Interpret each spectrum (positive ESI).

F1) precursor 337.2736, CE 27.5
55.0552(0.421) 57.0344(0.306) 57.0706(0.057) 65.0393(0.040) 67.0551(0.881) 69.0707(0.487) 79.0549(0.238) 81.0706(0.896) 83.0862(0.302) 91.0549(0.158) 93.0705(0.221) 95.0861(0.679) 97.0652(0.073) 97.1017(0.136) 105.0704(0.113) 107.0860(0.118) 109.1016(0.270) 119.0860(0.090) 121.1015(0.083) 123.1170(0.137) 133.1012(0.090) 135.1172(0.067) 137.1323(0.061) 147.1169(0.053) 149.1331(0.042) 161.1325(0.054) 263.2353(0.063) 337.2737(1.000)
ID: Assigned ions: 95.0861 C7H11+, 81.0706 C6H9+, 67.0551 C5H7+. Probably MG 18:2, C21H38O4, as [M+H-H2O]+.

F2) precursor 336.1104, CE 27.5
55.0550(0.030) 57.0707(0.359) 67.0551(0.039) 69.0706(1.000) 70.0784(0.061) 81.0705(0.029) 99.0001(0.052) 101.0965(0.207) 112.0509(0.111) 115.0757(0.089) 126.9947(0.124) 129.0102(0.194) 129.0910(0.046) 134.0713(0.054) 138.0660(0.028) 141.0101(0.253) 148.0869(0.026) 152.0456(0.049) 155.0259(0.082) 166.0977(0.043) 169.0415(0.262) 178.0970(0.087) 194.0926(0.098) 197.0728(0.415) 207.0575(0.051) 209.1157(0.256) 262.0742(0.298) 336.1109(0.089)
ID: Tentative composition C16H19ClN3O3+.

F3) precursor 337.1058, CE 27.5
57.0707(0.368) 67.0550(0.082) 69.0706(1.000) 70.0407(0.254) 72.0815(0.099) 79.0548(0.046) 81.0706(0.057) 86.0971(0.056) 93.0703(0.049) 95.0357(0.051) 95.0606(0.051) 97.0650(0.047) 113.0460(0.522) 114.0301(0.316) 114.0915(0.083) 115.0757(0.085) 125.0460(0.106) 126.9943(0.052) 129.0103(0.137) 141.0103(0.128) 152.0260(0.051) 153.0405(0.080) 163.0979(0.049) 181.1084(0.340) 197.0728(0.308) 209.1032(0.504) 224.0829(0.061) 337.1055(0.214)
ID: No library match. No confident formula. By mass alone: 115.0757 C6H11O2+, 114.0915 C6H12NO+, 86.0971 C5H12N+, 81.0706 C6H9+, 72.0815 C4H10N+.

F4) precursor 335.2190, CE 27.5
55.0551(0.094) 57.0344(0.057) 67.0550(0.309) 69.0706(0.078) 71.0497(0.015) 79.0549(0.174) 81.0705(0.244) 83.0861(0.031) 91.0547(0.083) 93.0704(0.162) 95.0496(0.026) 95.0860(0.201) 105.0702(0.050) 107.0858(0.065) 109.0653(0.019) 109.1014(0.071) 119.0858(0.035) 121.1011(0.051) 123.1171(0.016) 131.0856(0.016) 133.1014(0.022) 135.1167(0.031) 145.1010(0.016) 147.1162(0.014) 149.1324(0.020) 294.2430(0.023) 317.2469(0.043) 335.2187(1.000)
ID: Peaks explained: 95.0860 C7H11+, 81.0705 C6H9+, 79.0549 C6H7+, 67.0550 C5H7+. Likely formula C18H32O4 ([M+Na]+, ion C18H32NaO4+).

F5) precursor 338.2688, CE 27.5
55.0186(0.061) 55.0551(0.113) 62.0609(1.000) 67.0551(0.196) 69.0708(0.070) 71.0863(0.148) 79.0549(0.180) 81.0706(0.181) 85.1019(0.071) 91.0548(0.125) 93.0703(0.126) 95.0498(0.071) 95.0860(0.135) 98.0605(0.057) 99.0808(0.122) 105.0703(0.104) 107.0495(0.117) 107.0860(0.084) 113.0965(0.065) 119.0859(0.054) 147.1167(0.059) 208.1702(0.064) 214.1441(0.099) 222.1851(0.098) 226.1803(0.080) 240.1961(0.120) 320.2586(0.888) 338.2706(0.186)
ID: Assigned ions: 320.2586 C20H34NO2+, 67.0551 C5H7+, 62.0609 C2H8NO+. Probably NAE 18:3;O, C20H35NO3, as [M+H]+.

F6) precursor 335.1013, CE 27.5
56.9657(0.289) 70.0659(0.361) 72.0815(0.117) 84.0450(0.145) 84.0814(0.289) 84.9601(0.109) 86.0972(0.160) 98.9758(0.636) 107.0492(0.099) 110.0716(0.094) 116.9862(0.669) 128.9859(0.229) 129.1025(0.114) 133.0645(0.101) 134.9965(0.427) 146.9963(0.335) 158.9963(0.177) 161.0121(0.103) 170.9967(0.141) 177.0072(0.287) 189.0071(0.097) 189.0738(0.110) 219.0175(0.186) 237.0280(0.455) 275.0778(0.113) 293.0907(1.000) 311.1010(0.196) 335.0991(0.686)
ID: Reads as calcium adduct ion (CaC12H23O8+).

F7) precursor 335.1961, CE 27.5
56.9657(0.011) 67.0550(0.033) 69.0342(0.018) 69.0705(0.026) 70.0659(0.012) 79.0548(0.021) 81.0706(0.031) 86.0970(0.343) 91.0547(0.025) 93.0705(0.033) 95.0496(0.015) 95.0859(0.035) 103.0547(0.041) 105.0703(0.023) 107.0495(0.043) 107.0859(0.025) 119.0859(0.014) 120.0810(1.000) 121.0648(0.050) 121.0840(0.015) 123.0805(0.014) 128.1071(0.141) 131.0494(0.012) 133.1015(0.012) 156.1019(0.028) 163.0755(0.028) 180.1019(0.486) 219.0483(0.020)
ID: Main product ions: 180.1019 C10H14NO2+, 128.1071 C7H14NO+, 121.0648 C8H9O+, 120.0810 C8H10N+, 107.0495 C7H7O+, 86.0970 C5H12N+. [M+H]+ of C18H26N2O4; a weak lead is COC(=O)C(Cc1ccccc1)NC(=O)C(CC(C)C)NC(C)=O or something close to it.
Chance of each structure for C18H26N2O4 [M+H]+: COC(=O)C(Cc1ccccc1)NC(=O)C(CC(C)C)NC(C)=O (61%); not listed (39%)

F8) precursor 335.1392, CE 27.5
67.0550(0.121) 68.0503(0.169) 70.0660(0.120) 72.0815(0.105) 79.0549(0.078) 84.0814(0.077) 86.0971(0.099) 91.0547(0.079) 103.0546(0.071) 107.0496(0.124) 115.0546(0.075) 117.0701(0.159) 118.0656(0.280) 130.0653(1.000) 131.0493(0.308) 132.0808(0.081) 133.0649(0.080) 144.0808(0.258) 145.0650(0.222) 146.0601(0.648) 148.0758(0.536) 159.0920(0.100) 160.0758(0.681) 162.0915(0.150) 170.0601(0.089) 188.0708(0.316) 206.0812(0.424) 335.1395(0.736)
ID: Assigned ions: 160.0758 C10H10NO+, 148.0758 C9H10NO+, 146.0601 C9H8NO+, 130.0653 C9H8N+. Likely formula C20H18N2O3 ([M+H]+, ion C20H19N2O3+).
Chance of each structure for C20H18N2O3 [M+H]+: Malassezialactic acid, O=C(O)C(O)Cc1c(Cc2c[nH]c3ccccc23)[nH]c2ccccc12 (19%); O=C(C=Cc1ccccc1)NC(Cc1c[nH]c2ccccc12)C(=O)O (7%); O=C(C=CNC(Cc1c[nH]c2ccccc12)C(=O)O)c1ccccc1 (3%); not listed (71%)

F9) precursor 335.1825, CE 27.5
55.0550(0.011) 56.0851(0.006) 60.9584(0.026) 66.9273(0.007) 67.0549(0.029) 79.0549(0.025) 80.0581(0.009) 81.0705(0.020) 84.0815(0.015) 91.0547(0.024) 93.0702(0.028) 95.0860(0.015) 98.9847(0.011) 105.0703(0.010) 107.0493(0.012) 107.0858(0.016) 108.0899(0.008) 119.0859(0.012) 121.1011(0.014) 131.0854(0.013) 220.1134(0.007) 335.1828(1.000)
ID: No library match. No confident formula. By mass alone: 93.0702 C7H9+, 91.0547 C7H7+, 81.0705 C6H9+, 79.0549 C6H7+, 67.0549 C5H7+.

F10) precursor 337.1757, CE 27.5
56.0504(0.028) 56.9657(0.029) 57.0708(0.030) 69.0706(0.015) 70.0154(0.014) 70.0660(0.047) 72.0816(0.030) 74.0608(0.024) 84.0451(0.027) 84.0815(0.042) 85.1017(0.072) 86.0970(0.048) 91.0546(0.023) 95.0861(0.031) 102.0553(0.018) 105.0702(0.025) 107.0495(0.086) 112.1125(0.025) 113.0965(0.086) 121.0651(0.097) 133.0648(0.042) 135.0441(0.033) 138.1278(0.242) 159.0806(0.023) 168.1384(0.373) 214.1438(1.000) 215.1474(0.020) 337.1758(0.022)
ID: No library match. Ranked ion formulas (unconfirmed): C17H25N2O5+ 0.62. The first would be C17H24N2O5 as [M+H]+. By mass alone: 168.1384 C10H18NO+, 138.1278 C9H16N+, 121.0651 C8H9O+, 113.0965 C7H13O+, 107.0495 C7H7O+.

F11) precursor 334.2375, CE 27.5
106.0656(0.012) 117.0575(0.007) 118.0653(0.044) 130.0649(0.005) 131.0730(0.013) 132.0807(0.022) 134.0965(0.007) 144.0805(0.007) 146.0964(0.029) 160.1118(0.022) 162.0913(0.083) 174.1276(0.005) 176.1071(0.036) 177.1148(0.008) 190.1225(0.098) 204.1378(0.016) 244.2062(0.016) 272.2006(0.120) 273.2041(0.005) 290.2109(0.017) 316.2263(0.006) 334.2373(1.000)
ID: Peaks explained: 190.1225 C12H16NO+, 176.1071 C11H14NO+, 162.0913 C10H12NO+, 118.0653 C8H8N+. Likely formula C20H31NO3 ([M+H]+, ion C20H32NO3+).

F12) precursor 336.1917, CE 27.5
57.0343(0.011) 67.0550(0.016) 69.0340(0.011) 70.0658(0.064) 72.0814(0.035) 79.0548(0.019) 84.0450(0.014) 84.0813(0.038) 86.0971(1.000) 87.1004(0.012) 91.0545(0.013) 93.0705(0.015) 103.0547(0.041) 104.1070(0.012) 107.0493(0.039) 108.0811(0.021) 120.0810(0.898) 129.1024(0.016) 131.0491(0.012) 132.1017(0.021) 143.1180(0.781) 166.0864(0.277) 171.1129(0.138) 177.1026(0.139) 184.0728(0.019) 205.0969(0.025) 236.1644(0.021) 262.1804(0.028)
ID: [M+H]+ of C17H25N3O4; a weak lead is Gly-Leu-Phe, CC(C)CC(NC(=O)CN)C(=O)NC(Cc1ccccc1)C(=O)O or something close to it.
Chance of each structure for C17H25N3O4 [M+H]+: Gly-Leu-Phe, CC(C)CC(NC(=O)CN)C(=O)NC(Cc1ccccc1)C(=O)O (29%); Gly-Phe-Leu, CC(C)CC(NC(=O)C(Cc1ccccc1)NC(=O)CN)C(=O)O (5%); Gly-Phe-Ile, CCC(C)C(NC(=O)C(Cc1ccccc1)NC(=O)CN)C(=O)O (5%); Gly-Ile-Phe, CCC(C)C(NC(=O)CN)C(=O)NC(Cc1ccccc1)C(=O)O (5%); not listed (56%)

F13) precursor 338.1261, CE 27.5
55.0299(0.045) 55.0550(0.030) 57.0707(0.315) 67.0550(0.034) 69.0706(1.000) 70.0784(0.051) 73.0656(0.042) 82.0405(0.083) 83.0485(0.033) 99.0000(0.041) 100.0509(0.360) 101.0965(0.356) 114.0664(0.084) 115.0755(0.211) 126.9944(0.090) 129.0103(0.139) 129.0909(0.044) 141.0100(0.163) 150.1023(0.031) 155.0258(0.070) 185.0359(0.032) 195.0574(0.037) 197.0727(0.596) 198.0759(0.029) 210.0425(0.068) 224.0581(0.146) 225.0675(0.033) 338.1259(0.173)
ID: Peaks explained: 197.0727 C11H14ClO+, 115.0755 C6H11O2+, 101.0965 C6H13O+, 100.0509 C3H6N3O+, 69.0706 C5H9+, 57.0707 C4H9+. Tentative composition C16H21ClN3O3+.

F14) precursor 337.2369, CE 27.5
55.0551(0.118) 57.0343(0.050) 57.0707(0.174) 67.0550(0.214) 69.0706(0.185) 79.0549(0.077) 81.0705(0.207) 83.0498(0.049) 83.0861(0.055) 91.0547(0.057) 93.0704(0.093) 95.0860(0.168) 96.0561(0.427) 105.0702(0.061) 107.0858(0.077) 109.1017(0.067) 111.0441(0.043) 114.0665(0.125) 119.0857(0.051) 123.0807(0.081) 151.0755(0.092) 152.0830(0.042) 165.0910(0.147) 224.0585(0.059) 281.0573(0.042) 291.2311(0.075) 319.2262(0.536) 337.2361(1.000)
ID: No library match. No confident formula. Mass differences fit H2O to 319.2262. By mass alone: 114.0665 C4H8N3O+, 96.0561 C4H6N3+, 95.0860 C7H11+, 81.0705 C6H9+, 69.0706 C5H9+.

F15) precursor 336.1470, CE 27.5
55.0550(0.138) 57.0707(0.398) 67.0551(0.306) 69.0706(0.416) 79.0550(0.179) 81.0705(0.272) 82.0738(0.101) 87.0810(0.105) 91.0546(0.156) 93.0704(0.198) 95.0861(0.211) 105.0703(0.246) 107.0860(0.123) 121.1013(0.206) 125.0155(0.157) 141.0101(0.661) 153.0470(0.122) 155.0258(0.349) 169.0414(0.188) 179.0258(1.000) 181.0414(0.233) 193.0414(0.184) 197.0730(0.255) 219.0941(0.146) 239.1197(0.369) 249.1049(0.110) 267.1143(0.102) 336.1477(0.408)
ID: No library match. No confident formula. By mass alone: 121.1013 C9H13+, 105.0703 C8H9+, 95.0861 C7H11+, 93.0704 C7H9+, 81.0705 C6H9+.

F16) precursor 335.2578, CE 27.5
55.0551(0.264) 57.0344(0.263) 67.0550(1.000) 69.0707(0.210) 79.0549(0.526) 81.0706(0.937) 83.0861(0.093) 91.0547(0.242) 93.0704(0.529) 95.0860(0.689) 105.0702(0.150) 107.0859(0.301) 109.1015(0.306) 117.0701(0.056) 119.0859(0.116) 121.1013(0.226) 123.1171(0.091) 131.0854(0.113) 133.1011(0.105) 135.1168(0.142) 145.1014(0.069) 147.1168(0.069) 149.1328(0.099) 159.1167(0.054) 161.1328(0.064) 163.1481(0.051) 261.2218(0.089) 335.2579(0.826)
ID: Assigned ions: 95.0860 C7H11+, 93.0704 C7H9+, 81.0706 C6H9+, 67.0550 C5H7+. Tentatively the lipid MG 18:3 (C21H36O4, [M+H-H2O]+).

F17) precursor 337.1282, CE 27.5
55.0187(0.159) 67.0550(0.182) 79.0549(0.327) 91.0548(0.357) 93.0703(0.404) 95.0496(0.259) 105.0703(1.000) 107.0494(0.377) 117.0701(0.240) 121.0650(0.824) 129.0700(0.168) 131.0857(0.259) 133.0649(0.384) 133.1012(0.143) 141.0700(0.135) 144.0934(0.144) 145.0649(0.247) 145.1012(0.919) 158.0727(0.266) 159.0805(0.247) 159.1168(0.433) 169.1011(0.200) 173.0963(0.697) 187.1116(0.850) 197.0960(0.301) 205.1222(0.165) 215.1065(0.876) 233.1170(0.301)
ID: Peaks explained: 215.1065 C14H15O2+, 145.1012 C11H13+, 105.0703 C8H9+. Likely formula C17H20O7 ([M+H]+, ion C17H21O7+).

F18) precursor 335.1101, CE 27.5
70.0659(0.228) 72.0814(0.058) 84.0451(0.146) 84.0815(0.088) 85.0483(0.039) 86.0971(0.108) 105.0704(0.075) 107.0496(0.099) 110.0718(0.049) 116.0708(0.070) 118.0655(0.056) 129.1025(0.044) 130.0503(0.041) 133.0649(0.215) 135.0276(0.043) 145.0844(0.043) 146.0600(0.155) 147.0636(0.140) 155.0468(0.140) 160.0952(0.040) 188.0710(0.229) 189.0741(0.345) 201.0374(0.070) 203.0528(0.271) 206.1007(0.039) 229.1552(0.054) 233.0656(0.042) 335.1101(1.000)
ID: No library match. Ranked ion formulas (unconfirmed): C13H15N6O5+ 0.11. Mass differences fit C6H12O6 to 155.0468. By mass alone: 146.0600 C9H8NO+, 107.0496 C7H7O+, 86.0971 C5H12N+, 84.0815 C5H10N+, 84.0451 C4H6NO+.

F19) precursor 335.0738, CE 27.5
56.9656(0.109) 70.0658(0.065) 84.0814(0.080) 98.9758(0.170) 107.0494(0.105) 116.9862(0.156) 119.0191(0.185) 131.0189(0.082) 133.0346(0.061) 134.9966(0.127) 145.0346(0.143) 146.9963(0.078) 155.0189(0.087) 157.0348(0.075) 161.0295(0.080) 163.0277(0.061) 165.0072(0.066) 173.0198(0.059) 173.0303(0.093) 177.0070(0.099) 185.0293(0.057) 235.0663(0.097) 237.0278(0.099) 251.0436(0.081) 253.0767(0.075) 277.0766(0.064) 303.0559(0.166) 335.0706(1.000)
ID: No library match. No confident formula. By mass alone: 107.0494 C7H7O+, 84.0814 C5H10N+, 70.0658 C4H8N+.

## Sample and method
Species named by the depositors: Cucurbita moschata
Acquired on: Q Exactive
Data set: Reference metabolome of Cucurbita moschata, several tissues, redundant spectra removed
